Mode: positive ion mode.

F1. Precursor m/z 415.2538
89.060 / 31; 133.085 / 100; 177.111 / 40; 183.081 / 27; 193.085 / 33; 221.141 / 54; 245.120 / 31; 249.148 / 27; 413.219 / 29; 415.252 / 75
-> Ion formula C18H39O10+; adduct and structure open. A better scan would help confirm this. Some main peaks are unassigned, so the spectrum may be mixed. Elutes at 2.9 min.

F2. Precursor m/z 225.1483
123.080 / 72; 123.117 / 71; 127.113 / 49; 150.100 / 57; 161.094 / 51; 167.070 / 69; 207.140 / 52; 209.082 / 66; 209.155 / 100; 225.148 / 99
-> Ion formula C13H21O3+; adduct and structure open. Elutes at 2.7 min.

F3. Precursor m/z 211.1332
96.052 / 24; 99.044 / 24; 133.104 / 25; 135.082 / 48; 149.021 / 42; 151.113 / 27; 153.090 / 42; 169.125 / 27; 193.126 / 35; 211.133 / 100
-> Ion formula C12H19O3+; adduct and structure open. Some main peaks are unassigned, so the spectrum may be mixed. Elutes at 2.7 min.

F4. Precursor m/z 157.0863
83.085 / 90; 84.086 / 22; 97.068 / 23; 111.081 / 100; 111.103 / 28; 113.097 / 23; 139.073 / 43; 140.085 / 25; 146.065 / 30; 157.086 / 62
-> Ion formula C8H13O3+; adduct and structure open. Elutes at 3.0 min.

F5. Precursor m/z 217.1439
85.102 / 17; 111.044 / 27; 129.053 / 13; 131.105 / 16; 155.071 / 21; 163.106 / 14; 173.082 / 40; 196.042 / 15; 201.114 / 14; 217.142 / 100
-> Tentative composition C11H21O4+. Elutes at 3.0 min.

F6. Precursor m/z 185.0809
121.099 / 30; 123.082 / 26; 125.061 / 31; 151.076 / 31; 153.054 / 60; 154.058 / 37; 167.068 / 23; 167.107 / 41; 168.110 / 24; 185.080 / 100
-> Likely formula C9H12O4 ([M+H]+, ion C9H13O4+). Elutes at 2.6 min.

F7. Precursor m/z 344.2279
89.059 / 14 "C4H9O2+ (*CCOCCO)"; 133.087 / 21 "C6H13O3+ (*CCOCCOCCO)"; 134.087 / 10; 177.115 / 11 "C11H15NO+•"; 181.049 / 42; 185.080 / 23 "C9H13O4+"; 211.074 / 45; 253.082 / 11; 327.201 / 100 "C14H31O8+ (loss of NH3)"; 328.201 / 16
-> Likely heptaethylene glycol, OCCOCCOCCOCCOCCOCCOCCO (C14H30O8, [M+NH4]+). Likely class: Organooxygen compounds. A better scan would help confirm this. Estimated probability 0.89. Elutes at 2.7 min.
Chance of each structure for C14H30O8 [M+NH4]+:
- heptaethylene glycol, OCCOCCOCCOCCOCCOCCOCCO 89%
- other 11%

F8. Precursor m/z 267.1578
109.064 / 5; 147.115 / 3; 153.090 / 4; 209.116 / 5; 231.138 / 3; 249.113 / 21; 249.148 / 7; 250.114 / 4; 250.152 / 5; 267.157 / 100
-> Tentative composition C15H23O4+. A better scan would help confirm this. Elutes at 2.9 min.

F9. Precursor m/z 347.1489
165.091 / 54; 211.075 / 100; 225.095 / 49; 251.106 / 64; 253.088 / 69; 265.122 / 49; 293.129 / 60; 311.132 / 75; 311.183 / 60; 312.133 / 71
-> Likely formula C19H22O6 ([M+H]+, ion C19H23O6+). Elutes at 2.9 min.

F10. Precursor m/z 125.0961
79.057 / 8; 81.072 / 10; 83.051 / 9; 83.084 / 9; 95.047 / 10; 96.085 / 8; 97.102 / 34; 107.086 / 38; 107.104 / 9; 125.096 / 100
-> Ion formula C8H13O+; adduct and structure open. A better scan would help confirm this. Elutes at 3.0 min.

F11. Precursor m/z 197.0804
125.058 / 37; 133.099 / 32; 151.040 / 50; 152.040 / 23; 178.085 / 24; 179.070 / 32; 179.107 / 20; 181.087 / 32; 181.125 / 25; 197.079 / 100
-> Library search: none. No formula scored well. Losses from the precursor: H2O to 179.070. Elutes at 2.6 min.

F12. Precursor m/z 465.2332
95.085 / 14 "C7H11+"; 115.036 / 15; 133.050 / 17 "C5H9O4+"; 135.115 / 27; 153.128 / 100 "C10H17O+"; 154.129 / 14; 171.140 / 12; 265.139 / 17; 267.159 / 26 "C15H23O4+"; 407.189 / 11 "C18H31O10+ (loss of C3H6O)"
-> Likely formula C21H36O11 ([M+H]+, ion C21H37O11+). Estimated probability 0.76. Elutes at 2.9 min.

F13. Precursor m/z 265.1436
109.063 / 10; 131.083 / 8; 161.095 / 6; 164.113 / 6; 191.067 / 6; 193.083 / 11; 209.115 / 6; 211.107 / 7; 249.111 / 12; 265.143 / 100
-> Likely formula C15H20O4 ([M+H]+, ion C15H21O4+). Elutes at 2.8 min.

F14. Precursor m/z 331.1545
211.076 / 71 "C14H11O2+"; 237.091 / 95 "C16H13O2+ (loss of C3H10O3)"; 238.097 / 32; 249.128 / 34 "C18H17O+ (loss of CH6O4)"; 251.106 / 41 "C17H15O2+ (loss of C2H8O3)"; 253.085 / 37 "C16H13O3+ (loss of C3H10O2)"; 277.122 / 100 "C19H17O2+ (loss of 3 H2O)"; 278.125 / 43; 295.135 / 64 "C19H19O3+ (loss of 2 H2O)"; 313.143 / 64 "C19H21O4+ (loss of H2O)"
-> Likely formula C19H22O5 ([M+H]+, ion C19H23O5+). Estimated probability 0.89. Elutes at 3.0 min.
Chance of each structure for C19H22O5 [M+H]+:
- Oc1ccc2cc1-c1cc(ccc1O)CC(O)C(O)CCC(O)C2 19%
- Oc1ccc2cc1-c1cc(ccc1O)CC(O)C(O)CC(O)CC2 9%
- other 72%

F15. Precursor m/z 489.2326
99.044 / 9 "C5H7O2+"; 175.074 / 13; 187.114 / 10; 209.116 / 8 "C12H17O3+"; 217.121 / 18; 237.099 / 8; 247.133 / 16 "C15H19O3+"; 309.170 / 100 "C17H25O5+"; 310.172 / 11; 487.210 / 11
-> Tentative composition C23H37O11+. Estimated probability 0.58. Elutes at 2.9 min.

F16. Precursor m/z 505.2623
109.103 / 16; 133.101 / 29 "C10H13+"; 135.118 / 20 "C10H15+"; 137.096 / 11 "C9H13O+"; 191.143 / 29 "C13H19O+"; 193.159 / 23 "C13H21O+"; 209.153 / 35 "C13H21O2+"; 211.169 / 100 "C13H23O2+"; 212.173 / 16; 373.220 / 14 "C19H33O7+"
-> Likely formula C24H40O11 ([M+H]+, ion C24H41O11+). Estimated probability 0.82. Elutes at 2.9 min.

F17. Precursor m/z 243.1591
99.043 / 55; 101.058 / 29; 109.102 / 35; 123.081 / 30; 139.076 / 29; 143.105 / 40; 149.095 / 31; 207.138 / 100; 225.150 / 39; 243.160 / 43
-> Ion formula C13H23O4+; adduct and structure open. A better scan would help confirm this. Elutes at 2.8 min.

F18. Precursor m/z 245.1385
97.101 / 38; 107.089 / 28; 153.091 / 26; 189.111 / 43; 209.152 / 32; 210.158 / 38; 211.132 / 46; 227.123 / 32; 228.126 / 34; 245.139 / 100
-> Tentative composition C12H21O5+. Some main peaks are unassigned, so the spectrum may be mixed. Elutes at 3.0 min.

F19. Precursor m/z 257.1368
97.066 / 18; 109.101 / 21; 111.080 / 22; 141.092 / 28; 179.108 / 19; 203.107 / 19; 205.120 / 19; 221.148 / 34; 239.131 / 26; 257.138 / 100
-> Tentative composition C13H21O5+. A better scan would help confirm this. Elutes at 3.0 min.

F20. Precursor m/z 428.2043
86.097 / 6 "C5H12N+"; 87.045 / 6; 103.039 / 13 "C4H7O3+"; 104.107 / 28 "C5H14NO+"; 184.074 / 43 "C5H15NO4P+"; 185.077 / 7; 253.137 / 8; 410.198 / 13; 411.227 / 7; 428.204 / 100 "precursor"
-> Tentatively the lipid LPC 9:1;O2 (C17H34NO9P, [M+H]+). Estimated probability 0.57. Elutes at 2.9 min.

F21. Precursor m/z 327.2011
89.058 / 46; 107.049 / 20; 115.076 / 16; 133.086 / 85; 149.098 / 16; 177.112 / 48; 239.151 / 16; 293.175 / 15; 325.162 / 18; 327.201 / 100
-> Tentative composition C14H31O8+. A better scan would help confirm this. Elutes at 2.7 min.

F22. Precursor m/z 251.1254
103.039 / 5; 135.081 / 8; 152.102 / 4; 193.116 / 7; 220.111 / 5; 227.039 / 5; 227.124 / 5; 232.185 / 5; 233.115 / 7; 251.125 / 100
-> Tentative composition C12H20NaO4+. Elutes at 2.6 min.

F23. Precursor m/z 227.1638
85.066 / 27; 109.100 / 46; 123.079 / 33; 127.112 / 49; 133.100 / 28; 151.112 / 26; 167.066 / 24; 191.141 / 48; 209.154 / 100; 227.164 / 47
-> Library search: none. No formula scored well. Losses from the precursor: H2O to 209.154. By mass alone: 151.112 C10H15O+, 127.112 C8H15O+. Elutes at 2.8 min.

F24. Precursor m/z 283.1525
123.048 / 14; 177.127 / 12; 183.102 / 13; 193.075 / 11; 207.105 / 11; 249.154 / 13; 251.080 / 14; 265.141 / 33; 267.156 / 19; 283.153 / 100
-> Tentative composition C15H23O5+. A better scan would help confirm this. Elutes at 2.6 min.

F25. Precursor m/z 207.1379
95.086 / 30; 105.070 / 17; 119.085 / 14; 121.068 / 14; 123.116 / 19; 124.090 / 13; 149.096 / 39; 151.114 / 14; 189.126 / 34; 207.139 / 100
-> Ion formula C13H19O2+; adduct and structure open. Elutes at 2.8 min.

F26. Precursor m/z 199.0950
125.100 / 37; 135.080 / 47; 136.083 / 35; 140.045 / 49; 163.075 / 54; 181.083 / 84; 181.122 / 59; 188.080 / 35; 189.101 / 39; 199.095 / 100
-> Tentative composition C8H16NaO4+. This ion alone may not settle the call. Elutes at 3.0 min.

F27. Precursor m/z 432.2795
89.058 / 8; 131.072 / 6; 133.086 / 19 "C6H13O3+"; 177.111 / 16 "C8H17O4+"; 185.116 / 7 "C10H17O3+"; 223.129 / 6; 327.197 / 5; 415.254 / 100 "C18H39O10+ (loss of NH3)"; 416.258 / 20; 432.277 / 29 "precursor"
-> Tentative composition C18H42NO10+. The call may need more than this one scan. Estimated probability 0.62. Elutes at 2.9 min.
Chance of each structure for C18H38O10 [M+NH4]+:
- Nonaethylene glycol, OCCOCCOCCOCCOCCOCCOCCOCCOCCO 41%
- other 59%

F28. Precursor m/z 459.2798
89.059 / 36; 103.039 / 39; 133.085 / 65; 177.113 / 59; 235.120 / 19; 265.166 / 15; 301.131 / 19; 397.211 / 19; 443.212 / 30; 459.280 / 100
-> Likely decaethylene glycol, OCCOCCOCCOCCOCCOCCOCCOCCOCCOCCO (C20H42O11, [M+H]+). Elutes at 2.9 min.

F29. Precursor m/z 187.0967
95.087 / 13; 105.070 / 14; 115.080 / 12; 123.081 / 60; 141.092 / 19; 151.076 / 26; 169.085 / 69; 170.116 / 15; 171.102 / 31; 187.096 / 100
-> Ion formula C9H15O4+; adduct and structure open. Elutes at 2.8 min.

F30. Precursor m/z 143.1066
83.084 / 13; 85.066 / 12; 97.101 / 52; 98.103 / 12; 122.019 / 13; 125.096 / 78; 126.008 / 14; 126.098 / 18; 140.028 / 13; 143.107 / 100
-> Ion formula C8H15O2+; adduct and structure open. Elutes at 2.8 min.

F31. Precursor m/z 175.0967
83.088 / 10; 84.090 / 6; 111.080 / 21 "C7H11O+ (loss of CH2O2 + H2O)"; 113.095 / 6; 129.089 / 16; 139.075 / 19 "C8H11O2+ (loss of 2 H2O)"; 151.064 / 6; 157.086 / 100 "C8H13O3+ (loss of H2O)"; 158.093 / 8; 175.096 / 52 "precursor"
-> Likely formula C8H14O4 ([M+H]+, ion C8H15O4+). A better scan would help confirm this. Estimated probability 0.79. Elutes at 3.0 min.

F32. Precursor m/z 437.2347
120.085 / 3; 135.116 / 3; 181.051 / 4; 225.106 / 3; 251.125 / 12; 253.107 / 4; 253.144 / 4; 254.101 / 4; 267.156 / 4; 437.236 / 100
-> Tentative composition C18H38NaO10+. This ion alone may not settle the call. Elutes at 2.8 min.

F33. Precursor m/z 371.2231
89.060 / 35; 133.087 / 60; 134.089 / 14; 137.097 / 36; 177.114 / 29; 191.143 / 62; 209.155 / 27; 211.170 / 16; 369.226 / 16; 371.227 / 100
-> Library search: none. No formula scored well. By mass alone: 137.097 C9H13O+, 133.087 C6H13O3+, 89.060 C4H9O2+. Elutes at 2.8 min.

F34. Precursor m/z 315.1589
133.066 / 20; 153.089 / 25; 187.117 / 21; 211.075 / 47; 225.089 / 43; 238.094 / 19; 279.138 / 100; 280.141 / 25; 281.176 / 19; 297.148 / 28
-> Likely formula C19H22O4 ([M+H]+, ion C19H23O4+). Elutes at 3.0 min.

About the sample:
Listed for the study as a whole: Homo sapiens, environmental samples
MS platform: maXis
Preparation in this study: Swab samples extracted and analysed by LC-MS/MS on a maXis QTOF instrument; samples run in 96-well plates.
Material: house floor surface
Study: Amazon skin and environmental samples
